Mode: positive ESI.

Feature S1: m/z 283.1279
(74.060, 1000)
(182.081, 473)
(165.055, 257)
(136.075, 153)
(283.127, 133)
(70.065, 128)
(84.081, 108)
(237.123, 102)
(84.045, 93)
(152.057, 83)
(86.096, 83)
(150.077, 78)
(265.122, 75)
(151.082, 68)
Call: [M+H]+ of C13H18N2O5; probably Thr-Tyr, CC(O)C(N)C(=O)NC(Cc1ccc(O)cc1)C(=O)O or a near isomer. Likely class: Carboxylic acids and derivatives. RT 0.5 min.
Ranked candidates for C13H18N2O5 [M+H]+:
- Thr-Tyr, CC(O)C(N)C(=O)NC(Cc1ccc(O)cc1)C(=O)O: 0.74
- none of these: 0.26
Annotated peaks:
- 70.065 C4H8N+
- 74.060 C3H8NO+
- 84.045 C4H6NO+
- 84.081 C5H10N+
- 86.096 C5H12N+
- 136.075 C8H10NO+
- 165.055 C9H9O3+
- 182.081 C9H12NO3+
- 237.123 C12H17N2O3+ (loss of CH2O2)
- 283.127 precursor

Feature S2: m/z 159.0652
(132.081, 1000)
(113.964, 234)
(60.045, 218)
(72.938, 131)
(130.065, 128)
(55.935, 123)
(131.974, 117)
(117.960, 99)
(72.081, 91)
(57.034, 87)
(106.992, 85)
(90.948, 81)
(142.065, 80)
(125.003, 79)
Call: Ion formula probably C7H11O4+. The call may need more than this one scan. RT 0.9 min.

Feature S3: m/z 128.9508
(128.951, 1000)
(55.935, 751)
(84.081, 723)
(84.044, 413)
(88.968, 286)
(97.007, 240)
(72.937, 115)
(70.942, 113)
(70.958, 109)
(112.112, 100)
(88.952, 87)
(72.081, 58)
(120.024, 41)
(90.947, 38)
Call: Reads as inorganic or metal-containing ion. RT 0.7 min.

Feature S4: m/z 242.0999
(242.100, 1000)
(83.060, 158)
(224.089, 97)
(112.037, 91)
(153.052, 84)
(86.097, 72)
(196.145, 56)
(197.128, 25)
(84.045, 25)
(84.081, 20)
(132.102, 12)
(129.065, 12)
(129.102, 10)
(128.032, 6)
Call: Likely pantothenic acid, CC(C)(CO)C(O)C(=O)NCCC(=O)O (C9H17NO5, [M+Na]+). Likely class: Organooxygen compounds. RT 0.5 min.
Ranked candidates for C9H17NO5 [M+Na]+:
- pantothenic acid, CC(C)(CO)C(O)C(=O)NCCC(=O)O: 0.88
- none of these: 0.12
Annotated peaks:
- 84.045 C4H6NO+
- 84.081 C5H10N+
- 86.097 C5H12N+
- 112.037 C3H7NNaO2+
- 128.032 C3H7NNaO3+
- 132.102 C6H14NO2+
- 153.052 C6H10NaO3+ (loss of C3H7NO2)
- 224.089 C9H15NNaO4+ (loss of H2O)
- 242.100 precursor

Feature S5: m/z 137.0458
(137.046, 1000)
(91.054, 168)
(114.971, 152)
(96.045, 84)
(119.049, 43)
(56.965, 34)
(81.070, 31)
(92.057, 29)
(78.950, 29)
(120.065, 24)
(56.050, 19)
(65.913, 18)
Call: The ion is C5H5N4O+. This scan alone may not settle the call. RT 0.7 min.

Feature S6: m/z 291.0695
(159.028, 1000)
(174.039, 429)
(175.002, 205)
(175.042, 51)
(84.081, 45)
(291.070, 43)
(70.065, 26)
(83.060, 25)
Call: Likely Inosine, O=c1nc[nH]c2c1ncn2C1OC(CO)C(O)C1O (C10H12N4O5, [M+Na]+). Likely class: Purine nucleosides. RT 0.4 min.
Ranked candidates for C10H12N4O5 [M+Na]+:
- Inosine, O=c1nc[nH]c2c1ncn2C1OC(CO)C(O)C1O: 0.81
- none of these: 0.19
Annotated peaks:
- 84.081 C5H10N+
- 159.028 C5H4N4NaO+
- 174.039 C4H6N4O4+•
- 291.070 precursor

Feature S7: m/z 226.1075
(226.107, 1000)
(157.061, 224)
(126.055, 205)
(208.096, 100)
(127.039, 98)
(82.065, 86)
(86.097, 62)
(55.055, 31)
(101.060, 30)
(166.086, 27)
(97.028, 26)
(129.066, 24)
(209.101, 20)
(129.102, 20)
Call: The ion is C11H16NO4+. RT 0.7 min.
Annotated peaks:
- 55.055 C4H7+
- 82.065 C5H8N+
- 86.097 C5H12N+
- 97.028 C5H5O2+
- 101.060 C5H9O2+
- 126.055 C6H8NO2+
- 127.039 C6H7O3+ (loss of C5H9NO)
- 166.086 C9H12NO2+ (loss of C2H4O2)
- 208.096 C11H14NO3+ (loss of H2O)
- 226.107 precursor

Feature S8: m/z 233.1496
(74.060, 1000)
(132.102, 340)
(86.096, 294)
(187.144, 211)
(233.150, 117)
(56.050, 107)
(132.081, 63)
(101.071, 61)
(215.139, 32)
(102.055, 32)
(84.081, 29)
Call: Ion C10H21N2O4+, likely [M+H]+ of C10H20N2O4; structure open. Likely class: Carboxylic acids and derivatives. RT 0.5 min.
Ranked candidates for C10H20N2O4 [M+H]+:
- Threonylleucine, CC(C)CC(NC(=O)C(N)C(C)O)C(=O)O: 0.30
- Thr-Ile, CCC(C)C(NC(=O)C(N)C(C)O)C(=O)O: 0.10
- none of these: 0.60
Annotated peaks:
- 56.050 C3H6N+
- 74.060 C3H8NO+
- 86.096 C5H12N+
- 101.071 C4H9N2O+
- 132.081 C9H10N+
- 132.102 C6H14NO2+
- 187.144 C9H19N2O2+ (loss of CH2O2)
- 233.150 precursor

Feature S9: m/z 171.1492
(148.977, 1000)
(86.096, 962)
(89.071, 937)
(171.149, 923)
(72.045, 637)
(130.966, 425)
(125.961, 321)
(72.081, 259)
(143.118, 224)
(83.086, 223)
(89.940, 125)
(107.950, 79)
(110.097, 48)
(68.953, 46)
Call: Ion formula probably C9H19N2O+. RT 0.6 min.
Annotated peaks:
- 72.045 C3H6NO+ (loss of C6H13N)
- 72.081 C4H10N+ (loss of C5H9NO)
- 83.086 C6H11+ (loss of C3H8N2O)
- 86.096 C5H12N+ (loss of C4H7NO)
- 89.071 C3H9N2O+ (loss of C6H10)
- 143.118 C7H15N2O+ (loss of C2H4)
- 171.149 precursor

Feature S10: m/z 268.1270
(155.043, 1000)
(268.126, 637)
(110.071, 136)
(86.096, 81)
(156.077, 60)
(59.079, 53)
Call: Ion C10H19N3NaO4+, likely [M+Na]+ of C10H19N3O4; structure open. Likely class: Carboxylic acids and derivatives. RT 0.6 min.
Annotated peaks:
- 86.096 C5H12N+
- 110.071 C5H8N3+
- 155.043 C4H8N2NaO3+
- 156.077 C6H10N3O2+
- 268.126 precursor

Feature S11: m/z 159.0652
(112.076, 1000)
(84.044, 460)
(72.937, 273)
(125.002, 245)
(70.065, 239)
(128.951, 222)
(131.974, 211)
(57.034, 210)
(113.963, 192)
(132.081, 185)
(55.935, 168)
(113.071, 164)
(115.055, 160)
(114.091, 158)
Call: Small ions: 113.071 C5H9N2O+, 84.044 C4H6NO+, 57.034 C3H5O+. Commonly read as 84.044 (glutamate or glutamine fragment), though other structures fit. RT 0.6 min.

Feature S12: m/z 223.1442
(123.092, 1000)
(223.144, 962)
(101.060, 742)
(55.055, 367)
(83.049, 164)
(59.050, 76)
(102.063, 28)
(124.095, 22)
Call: Ion formula probably C12H19N2O2+. RT 0.5 min.
Annotated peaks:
- 55.055 C4H7+
- 59.050 C3H7O+
- 83.049 C5H7O+
- 101.060 C5H9O2+
- 123.092 C7H11N2+
- 223.144 precursor

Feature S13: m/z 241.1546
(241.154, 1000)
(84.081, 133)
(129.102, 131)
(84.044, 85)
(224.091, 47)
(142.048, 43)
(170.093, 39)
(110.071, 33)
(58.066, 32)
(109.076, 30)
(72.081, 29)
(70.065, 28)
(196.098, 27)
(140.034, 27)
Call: Ion formula probably C12H21N2O3+. This scan alone may not settle the call. RT 0.4 min.
Annotated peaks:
- 58.066 C3H8N+
- 70.065 C4H8N+
- 72.081 C4H10N+
- 84.044 C4H6NO+
- 84.081 C5H10N+
- 109.076 C6H9N2+
- 129.102 C6H13N2O+
- 140.034 C6H6NO3+
- 241.154 precursor

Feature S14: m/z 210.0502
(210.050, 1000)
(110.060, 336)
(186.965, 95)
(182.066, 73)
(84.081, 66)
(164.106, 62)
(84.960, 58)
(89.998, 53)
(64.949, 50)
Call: Small ions: 110.060 C6H8NO+. RT 0.6 min.

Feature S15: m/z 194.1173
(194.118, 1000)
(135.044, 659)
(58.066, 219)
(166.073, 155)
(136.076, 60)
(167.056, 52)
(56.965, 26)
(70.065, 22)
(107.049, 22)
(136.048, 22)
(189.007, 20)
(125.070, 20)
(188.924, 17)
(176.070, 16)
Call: [M]+ of C11H16NO2; best candidate, uncertain: (4-carboxyphenyl)methyl-trimethylazanium, C[N+](C)(C)Cc1ccc(C(=O)O)cc1. RT 0.5 min.
Ranked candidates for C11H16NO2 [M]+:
- (4-carboxyphenyl)methyl-trimethylazanium, C[N+](C)(C)Cc1ccc(C(=O)O)cc1: 0.54
- (3-carboxyphenyl)methyl-trimethylazanium, C[N+](C)(C)Cc1cccc(C(=O)O)c1: 0.06
- none of these: 0.40
Annotated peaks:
- 58.066 C3H8N+
- 135.044 C8H7O2+ (loss of C3H9N)
- 136.076 C8H10NO+ (loss of C3H6O)
- 194.118 precursor

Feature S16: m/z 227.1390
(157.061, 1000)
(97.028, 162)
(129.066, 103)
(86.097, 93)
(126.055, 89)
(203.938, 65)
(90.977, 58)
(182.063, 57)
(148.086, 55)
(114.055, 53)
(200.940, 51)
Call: [M+H]+ of C11H18N2O3; best candidate, uncertain: pentobarbital, CCCC(C)C1(CC)C(=O)NC(=O)NC1=O. RT 0.9 min.
Ranked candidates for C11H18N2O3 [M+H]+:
- pentobarbital, CCCC(C)C1(CC)C(=O)NC(=O)NC1=O: 0.60
- Amobarbital, CCC1(CCC(C)C)C(=O)N=C(O)NC1=O: 0.14
- 5-ethyl-5-pentan-3-yl-1,3-diazinane-2,4,6-trione, CCC(CC)C1(CC)C(=O)NC(=O)NC1=O: 0.08
- none of these: 0.18
Annotated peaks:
- 86.097 C5H12N+
- 97.028 C5H5O2+
- 114.055 C5H8NO2+
- 126.055 C6H8NO2+
- 129.066 C5H9N2O2+ (loss of C6H10O)
- 157.061 C6H9N2O3+ (loss of C5H10)

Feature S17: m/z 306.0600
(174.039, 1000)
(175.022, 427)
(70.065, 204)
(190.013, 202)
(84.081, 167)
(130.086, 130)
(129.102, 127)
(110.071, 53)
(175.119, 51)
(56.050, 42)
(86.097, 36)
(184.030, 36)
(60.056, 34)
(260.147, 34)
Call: Small ions: 129.102 C6H13N2O+, 110.071 C5H8N3+, 84.081 C5H10N+, 70.065 C4H8N+. Commonly read as 84.081 (lysine or pipecolate immonium), 70.065 (proline immonium), though other structures fit. RT 0.4 min.

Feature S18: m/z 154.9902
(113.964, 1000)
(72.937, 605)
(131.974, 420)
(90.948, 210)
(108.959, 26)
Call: Reads as inorganic or metal-containing ion. RT 0.6 min.

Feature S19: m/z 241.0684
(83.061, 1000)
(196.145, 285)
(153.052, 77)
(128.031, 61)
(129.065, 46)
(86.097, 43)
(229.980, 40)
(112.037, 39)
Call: Ion formula probably C9H14NaO6+. This scan alone may not settle the call. Much of the strong signal is not assigned to this ion. RT 0.6 min.

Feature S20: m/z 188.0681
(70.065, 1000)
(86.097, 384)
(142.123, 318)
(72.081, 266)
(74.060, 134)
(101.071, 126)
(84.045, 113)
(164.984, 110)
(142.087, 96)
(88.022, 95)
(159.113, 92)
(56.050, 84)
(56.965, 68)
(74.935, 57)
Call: Ion formula probably C9H11NNaO2+. May be an in-source fragment. RT 0.5 min.
Annotated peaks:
- 56.050 C3H6N+
- 70.065 C4H8N+
- 74.060 C3H8NO+
- 84.045 C4H6NO+

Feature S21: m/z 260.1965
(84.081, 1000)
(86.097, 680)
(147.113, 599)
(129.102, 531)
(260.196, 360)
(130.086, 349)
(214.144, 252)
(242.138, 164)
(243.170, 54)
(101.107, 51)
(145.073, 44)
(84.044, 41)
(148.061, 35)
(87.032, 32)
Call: Tentatively H-Lys-Leu-OH, CC(C)CC(NC(=O)C(N)CCCCN)C(=O)O or a related isomer (C12H25N3O3, [M+H]+). Likely class: Carboxylic acids and derivatives. RT 0.5 min.
Annotated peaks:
- 84.044 C4H6NO+
- 84.081 C5H10N+
- 86.097 C5H12N+
- 101.107 C5H13N2+
- 129.102 C6H13N2O+
- 130.086 C6H12NO2+
- 147.113 C6H15N2O2+
- 214.144 C11H20NO3+ (loss of CH6N2)
- 243.170 C12H23N2O3+ (loss of NH3)
- 260.196 precursor

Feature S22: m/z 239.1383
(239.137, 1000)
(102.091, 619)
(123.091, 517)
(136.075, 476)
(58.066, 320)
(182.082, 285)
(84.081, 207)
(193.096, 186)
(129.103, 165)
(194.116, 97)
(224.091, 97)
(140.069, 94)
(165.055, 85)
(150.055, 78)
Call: Formula candidates: C12H19N2O3+ 0.28. Precursor loses C2H6O to 193.096. Small ions: 136.075 C8H10NO+, 123.091 C7H11N2+, 102.091 C5H12NO+, 84.081 C5H10N+. Commonly read as 136.075 (tyrosine immonium), 84.081 (lysine or pipecolate immonium), though other structures fit. RT 0.5 min.

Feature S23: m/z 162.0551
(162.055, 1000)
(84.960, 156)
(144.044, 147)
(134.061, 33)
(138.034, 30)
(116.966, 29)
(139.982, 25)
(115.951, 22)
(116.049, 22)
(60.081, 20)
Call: Ion formula probably C9H8NO2+. RT 0.7 min.

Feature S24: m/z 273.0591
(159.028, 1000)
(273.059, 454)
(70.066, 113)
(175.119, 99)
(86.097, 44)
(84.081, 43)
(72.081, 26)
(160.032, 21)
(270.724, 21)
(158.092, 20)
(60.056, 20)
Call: Ion C10H10N4NaO4+, likely [M+Na]+ of C10H10N4O4; structure open. RT 0.5 min.
Ranked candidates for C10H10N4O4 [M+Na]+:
- O=c1[nH]cnc2c1ncn2C1OC(CO)C2OC21: 0.09
- O=c1[nH]cnc2c1ncn2C1OC(CO)=CC1O: 0.03
- none of these: 0.88
Annotated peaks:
- 70.066 C4H8N+
- 159.028 C5H4N4NaO+
- 273.059 precursor

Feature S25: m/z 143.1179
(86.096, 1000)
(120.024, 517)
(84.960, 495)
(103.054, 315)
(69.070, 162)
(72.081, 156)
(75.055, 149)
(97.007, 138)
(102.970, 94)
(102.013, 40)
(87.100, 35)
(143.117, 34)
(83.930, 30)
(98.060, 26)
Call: Ion C7H15N2O+, likely [M+H]+ of C7H14N2O; structure open. RT 0.6 min.
Ranked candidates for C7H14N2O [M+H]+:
- 2-amino-N-cyclopentylacetamide, NCC(=O)NC1CCCC1: 0.11
- none of these: 0.89
Annotated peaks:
- 69.070 C5H9+ (loss of C2H6N2O)
- 72.081 C4H10N+ (loss of C3H5NO)
- 75.055 C2H7N2O+ (loss of C5H8)
- 86.096 C5H12N+ (loss of C2H3NO)
- 143.117 precursor

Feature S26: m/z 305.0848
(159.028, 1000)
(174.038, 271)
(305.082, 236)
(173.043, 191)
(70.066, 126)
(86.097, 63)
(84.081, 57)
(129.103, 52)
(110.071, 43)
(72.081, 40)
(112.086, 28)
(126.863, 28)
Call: Precursor loses C5H8O4 to 173.043, C6H10O4 to 159.028. Small ions: 86.097 C5H12N+, 84.081 C5H10N+, 70.066 C4H8N+. RT 0.5 min.

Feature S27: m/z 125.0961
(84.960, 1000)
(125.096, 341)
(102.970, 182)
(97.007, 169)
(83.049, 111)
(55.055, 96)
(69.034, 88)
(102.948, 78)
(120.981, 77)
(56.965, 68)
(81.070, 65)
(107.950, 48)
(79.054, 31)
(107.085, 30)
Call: Ion C8H13O+, likely [M+H]+ of C8H12O; structure open. Much of the strong signal is not assigned to this ion. RT 0.8 min.

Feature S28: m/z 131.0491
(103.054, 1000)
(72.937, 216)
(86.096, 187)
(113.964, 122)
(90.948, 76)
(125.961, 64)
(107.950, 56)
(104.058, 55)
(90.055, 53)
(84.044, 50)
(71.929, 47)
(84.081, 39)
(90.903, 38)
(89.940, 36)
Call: Precursor loses CO to 103.054. Small ions: 103.054 C8H7+. RT 0.5 min.

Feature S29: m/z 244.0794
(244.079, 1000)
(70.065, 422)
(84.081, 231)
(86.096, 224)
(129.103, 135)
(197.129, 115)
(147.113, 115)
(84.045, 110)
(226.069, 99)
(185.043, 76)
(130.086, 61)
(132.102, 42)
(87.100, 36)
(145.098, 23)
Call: Ion C8H15NNaO6+, likely [M+Na]+ of C8H15NO6; structure open. This scan alone may not settle the call. RT 0.5 min.
Ranked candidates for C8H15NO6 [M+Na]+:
- N-Acetyl-D-Mannosamine, CC(=O)NC(C=O)C(O)C(O)C(O)CO: 0.11
- N-acetylglucosamine, CC(=O)NC1C(O)OC(CO)C(O)C1O: 0.04
- none of these: 0.85
Annotated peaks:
- 70.065 C4H8N+
- 84.045 C4H6NO+
- 84.081 C5H10N+
- 86.096 C5H12N+
- 130.086 C6H12NO2+
- 132.102 C6H14NO2+
- 185.043 C6H10NaO5+ (loss of C2H5NO)
- 226.069 C8H13NNaO5+ (loss of H2O)
- 244.079 precursor

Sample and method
Organism: Rattus
Instrument: Q Exactive
Preparation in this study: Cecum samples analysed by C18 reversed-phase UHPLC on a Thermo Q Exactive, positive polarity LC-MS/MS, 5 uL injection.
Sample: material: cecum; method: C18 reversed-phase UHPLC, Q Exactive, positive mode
Project: SEED - Rat Cecum
Tags: SEED, CMI, rat, cecum
